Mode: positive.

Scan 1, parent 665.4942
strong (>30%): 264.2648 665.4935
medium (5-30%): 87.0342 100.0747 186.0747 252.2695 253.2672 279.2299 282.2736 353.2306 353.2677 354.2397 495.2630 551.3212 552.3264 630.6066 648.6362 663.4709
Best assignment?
Best ion formula, uncertain: C35H71NO8P+. The selected precursor is its M+1 isotope peak. Elutes at 567 s.

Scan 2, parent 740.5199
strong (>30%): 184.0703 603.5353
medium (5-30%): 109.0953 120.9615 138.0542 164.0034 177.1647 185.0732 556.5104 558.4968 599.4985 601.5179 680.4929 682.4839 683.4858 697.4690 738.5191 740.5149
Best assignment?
Best ion formula, uncertain: C41H75NO8P+. Likely class: Glycerophospholipids. Elutes at 570 s.
Peak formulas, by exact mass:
138.0542 C7H8NO2+
177.1647 C13H21+
599.4985 C39H67O4+ loss of C2H8NO4P
601.5179 C39H69O4+ loss of C2H6NO4P
603.5353 C39H71O4+ loss of C2H4NO4P
682.4839 C38H69NO7P+ loss of C3H6O
740.5149 C41H75NO8P+ (precursor)

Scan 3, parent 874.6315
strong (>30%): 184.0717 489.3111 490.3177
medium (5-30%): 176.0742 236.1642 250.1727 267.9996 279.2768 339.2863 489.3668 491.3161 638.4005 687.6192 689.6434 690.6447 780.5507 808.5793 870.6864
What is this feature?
Likely formula C51H90NO9P ([M+H-H2O]+, ion C51H89NO8P+). Elutes at 535 s.
Peak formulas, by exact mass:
236.1642 C14H22NO2+
267.9996 C10H7NO6P+
339.2863 C21H39O3+
489.3111 C29H46O4P+
689.6434 C45H85O4+ loss of C6H4NO4P
780.5507 C44H79NO8P+ loss of C7H10
808.5793 C46H83NO8P+ loss of C5H6

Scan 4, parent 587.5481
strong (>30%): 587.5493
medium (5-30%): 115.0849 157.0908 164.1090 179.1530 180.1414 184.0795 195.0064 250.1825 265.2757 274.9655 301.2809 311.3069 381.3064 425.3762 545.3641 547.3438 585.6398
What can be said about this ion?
The ion is C36H72N2NaO2+. This ion alone may not settle the call. Elutes at 622 s.

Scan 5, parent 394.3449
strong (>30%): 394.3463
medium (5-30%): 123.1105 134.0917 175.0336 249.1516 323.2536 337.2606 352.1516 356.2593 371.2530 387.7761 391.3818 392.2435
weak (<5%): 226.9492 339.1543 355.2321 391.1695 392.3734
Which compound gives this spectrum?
Best ion formula, uncertain: C28H44N+. This scan alone may not settle the call. Elutes at 633 s.

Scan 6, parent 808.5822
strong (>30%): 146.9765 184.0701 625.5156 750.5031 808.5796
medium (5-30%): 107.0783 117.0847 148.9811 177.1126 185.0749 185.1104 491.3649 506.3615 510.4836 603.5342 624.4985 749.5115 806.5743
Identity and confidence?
Best ion formula, uncertain: C46H83NO8P+. Elutes at 608 s.

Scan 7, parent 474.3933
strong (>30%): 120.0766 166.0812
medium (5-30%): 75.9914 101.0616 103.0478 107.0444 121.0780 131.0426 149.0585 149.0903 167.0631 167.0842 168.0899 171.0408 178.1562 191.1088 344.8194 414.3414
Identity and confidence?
The ion is C30H52NO3+. Much of the strong signal is not assigned to this ion. Elutes at 625 s.

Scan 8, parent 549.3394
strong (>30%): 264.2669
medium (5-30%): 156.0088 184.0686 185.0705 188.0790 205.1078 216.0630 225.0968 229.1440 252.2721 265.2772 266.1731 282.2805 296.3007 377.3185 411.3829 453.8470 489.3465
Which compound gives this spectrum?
Best ion formula, uncertain: C29H50NaO8+. This ion alone may not settle the call. Much of the strong signal is not assigned to this ion. Elutes at 566 s.

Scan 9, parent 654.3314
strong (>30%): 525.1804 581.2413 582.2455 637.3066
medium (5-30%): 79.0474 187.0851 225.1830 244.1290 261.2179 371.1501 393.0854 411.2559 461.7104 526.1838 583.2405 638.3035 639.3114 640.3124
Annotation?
Best ion formula, uncertain: C33H54NO8P2+. The call may need more than this one scan. Elutes at 519 s.
Peak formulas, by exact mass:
225.1830 C14H25O2+
244.1290 C8H23NO5P+
393.0854 C15H23O8P2+
525.1804 C25H35O8P2+ loss of C8H19N
581.2413 C29H43O8P2+ loss of C4H11N
637.3066 C33H51O8P2+ loss of NH3
638.3035 C32H50NO8P2+ loss of CH4
640.3124 C32H52NO8P2+ loss of CH2

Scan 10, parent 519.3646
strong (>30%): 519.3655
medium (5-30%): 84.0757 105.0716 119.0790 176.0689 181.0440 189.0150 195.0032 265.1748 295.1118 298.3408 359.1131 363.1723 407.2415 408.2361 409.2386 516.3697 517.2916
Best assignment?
Best ion formula, uncertain: C29H52NaO6+. This scan alone may not settle the call. Elutes at 628 s.

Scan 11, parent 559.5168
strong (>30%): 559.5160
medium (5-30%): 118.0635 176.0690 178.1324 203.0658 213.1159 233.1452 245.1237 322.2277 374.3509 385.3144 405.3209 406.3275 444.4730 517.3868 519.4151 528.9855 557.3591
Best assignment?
Best ion formula, uncertain: C34H68N2NaO2+. This ion alone may not settle the call. Elutes at 630 s.

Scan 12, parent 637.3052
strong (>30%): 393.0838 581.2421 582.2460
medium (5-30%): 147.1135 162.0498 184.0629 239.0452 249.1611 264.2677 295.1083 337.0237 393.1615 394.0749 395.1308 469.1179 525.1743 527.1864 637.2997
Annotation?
Neutral losses: C4H8 to 581.2421. Elutes at 521 s.

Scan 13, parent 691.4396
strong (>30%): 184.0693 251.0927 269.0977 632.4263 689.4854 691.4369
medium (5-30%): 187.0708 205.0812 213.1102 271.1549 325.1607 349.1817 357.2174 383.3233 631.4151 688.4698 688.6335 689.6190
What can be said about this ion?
Best ion formula, uncertain: C37H64NaO10+. This scan alone may not settle the call. Elutes at 613 s.
Peak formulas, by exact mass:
187.0708 C10H12NaO2+
205.0812 C10H14NaO3+
251.0927 C13H15O5+
269.0977 C11H18NaO6+
271.1549 C14H23O5+
631.4151 C35H60NaO8+ loss of C2H4O2
691.4369 C37H64NaO10+ (precursor)

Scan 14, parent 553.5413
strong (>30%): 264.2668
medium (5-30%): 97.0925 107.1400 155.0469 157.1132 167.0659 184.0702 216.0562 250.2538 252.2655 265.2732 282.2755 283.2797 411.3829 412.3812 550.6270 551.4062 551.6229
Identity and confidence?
Best ion formula, uncertain: C35H70NO3+. The selected precursor is its M+1 isotope peak. Elutes at 565 s.

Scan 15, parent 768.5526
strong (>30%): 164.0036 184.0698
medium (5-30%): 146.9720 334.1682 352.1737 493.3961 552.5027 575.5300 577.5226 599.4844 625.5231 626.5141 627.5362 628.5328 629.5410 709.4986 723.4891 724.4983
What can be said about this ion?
Best ion formula, uncertain: C43H79NO8P+. Elutes at 610 s.

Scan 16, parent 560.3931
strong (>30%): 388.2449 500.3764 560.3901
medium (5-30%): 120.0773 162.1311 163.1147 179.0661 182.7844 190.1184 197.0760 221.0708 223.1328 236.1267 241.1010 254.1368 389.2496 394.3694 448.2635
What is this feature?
Likely formula C31H55NO6 ([M+Na]+, ion C31H55NNaO6+). This scan alone may not settle the call. Elutes at 583 s.
Peak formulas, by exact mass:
120.0773 C6H11NNa+
179.0661 C8H12NaO3+
190.1184 C10H17NNaO+
197.0760 C8H14NaO4+
223.1328 C13H19O3+
388.2449 C21H35NNaO4+ loss of C10H20O2
394.3694 C25H48NO2+ loss of C6H7NaO4
448.2635 C23H39NNaO6+ loss of C8H16
560.3901 C31H55NNaO6+ (precursor)

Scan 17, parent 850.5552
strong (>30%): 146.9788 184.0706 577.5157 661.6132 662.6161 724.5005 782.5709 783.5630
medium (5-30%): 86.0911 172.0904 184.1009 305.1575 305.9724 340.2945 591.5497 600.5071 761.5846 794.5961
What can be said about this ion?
Best ion formula, uncertain: C45H82NNaO10P+. This ion alone may not settle the call. Elutes at 564 s.
Peak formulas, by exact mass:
340.2945 C22H39NNa+

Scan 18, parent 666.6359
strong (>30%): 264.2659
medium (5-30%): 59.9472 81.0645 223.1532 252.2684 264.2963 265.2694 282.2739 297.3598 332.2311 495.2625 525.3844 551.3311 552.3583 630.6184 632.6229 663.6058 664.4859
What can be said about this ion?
Probably Cer 42:1;O3, C42H83NO4, as [M+H]+. Elutes at 590 s.
Peak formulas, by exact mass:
252.2684 C17H34N+
264.2659 C18H34N+
630.6184 C42H80NO2+ loss of 2 H2O

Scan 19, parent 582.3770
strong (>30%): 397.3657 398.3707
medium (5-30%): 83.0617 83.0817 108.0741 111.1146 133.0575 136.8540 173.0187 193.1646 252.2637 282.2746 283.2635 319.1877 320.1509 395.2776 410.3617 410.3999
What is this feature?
A weak lead: LPS 22:0, C28H56NO9P, [M+H]+. Elutes at 529 s.
Peak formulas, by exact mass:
283.2635 C18H35O2+
319.1877 C19H27O4+
320.1509 C17H22NO5+
397.3657 C25H49O3+ loss of C3H8NO6P
410.3617 C25H48NO3+ loss of C3H9O6P
410.3999 C26H52NO2+ loss of C2H5O7P

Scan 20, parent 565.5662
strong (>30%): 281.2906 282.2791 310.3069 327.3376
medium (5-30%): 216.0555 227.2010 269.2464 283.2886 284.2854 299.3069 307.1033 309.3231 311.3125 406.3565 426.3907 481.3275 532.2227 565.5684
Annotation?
Best ion formula, uncertain: C36H73N2O2+. Elutes at 625 s.

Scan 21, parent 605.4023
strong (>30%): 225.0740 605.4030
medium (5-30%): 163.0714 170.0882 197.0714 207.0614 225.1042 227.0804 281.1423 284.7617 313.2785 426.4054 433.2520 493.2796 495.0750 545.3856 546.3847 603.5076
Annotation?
Best ion formula, uncertain: C33H58NaO8+. This scan alone may not settle the call. Elutes at 616 s.

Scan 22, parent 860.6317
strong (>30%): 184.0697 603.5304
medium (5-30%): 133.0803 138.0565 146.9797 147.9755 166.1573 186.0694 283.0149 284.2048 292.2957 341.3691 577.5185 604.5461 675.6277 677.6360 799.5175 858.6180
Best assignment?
Best ion formula, uncertain: C47H91NO10P+. This scan alone may not settle the call. Elutes at 524 s.

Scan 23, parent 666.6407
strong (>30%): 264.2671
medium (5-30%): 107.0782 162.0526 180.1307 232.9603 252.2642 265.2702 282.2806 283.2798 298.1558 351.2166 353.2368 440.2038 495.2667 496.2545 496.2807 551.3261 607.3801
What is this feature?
Probably Cer 42:1;O3, C42H83NO4, as [M+H]+. Much of the strong signal is not assigned to this ion. Elutes at 565 s.

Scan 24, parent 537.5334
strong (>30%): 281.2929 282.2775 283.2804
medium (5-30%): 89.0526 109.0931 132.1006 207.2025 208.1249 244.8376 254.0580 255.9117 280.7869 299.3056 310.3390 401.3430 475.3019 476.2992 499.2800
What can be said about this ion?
Best ion formula, uncertain: C34H69N2O2+. Elutes at 630 s.
Structure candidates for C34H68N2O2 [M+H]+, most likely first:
N-[2-(hexadecanoylamino)ethyl]hexadecanamide, CCCCCCCCCCCCCCCC(=O)NCCNC(=O)CCCCCCCCCCCCCCC 20%
other 80%
Peak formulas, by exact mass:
132.1006 C6H14NO2+
281.2929 C18H37N2+
282.2775 C18H36NO+
299.3056 C18H39N2O+

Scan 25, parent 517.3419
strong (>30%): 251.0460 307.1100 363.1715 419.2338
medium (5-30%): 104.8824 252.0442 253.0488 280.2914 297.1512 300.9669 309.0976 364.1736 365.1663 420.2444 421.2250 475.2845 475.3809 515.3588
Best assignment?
Likely formula C31H49O4P ([M+H]+, ion C31H50O4P+). Likely class: Organic phosphoric acids and derivatives. This scan alone may not settle the call. Elutes at 622 s.
Structure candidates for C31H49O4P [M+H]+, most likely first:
CC(C)OP(=O)(Oc1ccc(C(C)(C)C)cc1C(C)(C)C)Oc1ccc(C(C)(C)C)cc1C(C)(C)C (in silico) 13%
CCCOP(=O)(Oc1ccc(C(C)(C)C)cc1C(C)(C)C)Oc1ccc(C(C)(C)C)cc1C(C)(C)C (in silico) 6%
other 81%
Peak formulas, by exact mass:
251.0460 C12H12O4P+
307.1100 C16H20O4P+
363.1715 C20H28O4P+ loss of C11H22
419.2338 C24H36O4P+ loss of C7H14

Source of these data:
Organism listed for the study: Homo sapiens
MS platform: maXis
Preparation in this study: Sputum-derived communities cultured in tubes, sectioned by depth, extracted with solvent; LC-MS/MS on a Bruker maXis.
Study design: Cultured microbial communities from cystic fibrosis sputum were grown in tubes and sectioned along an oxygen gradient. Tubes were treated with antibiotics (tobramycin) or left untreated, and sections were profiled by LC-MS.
Material: sputum culture section
Treatment: tobramycin
Data set: 3D WinCF Tubes
Keywords: cystic fibrosis
MassIVE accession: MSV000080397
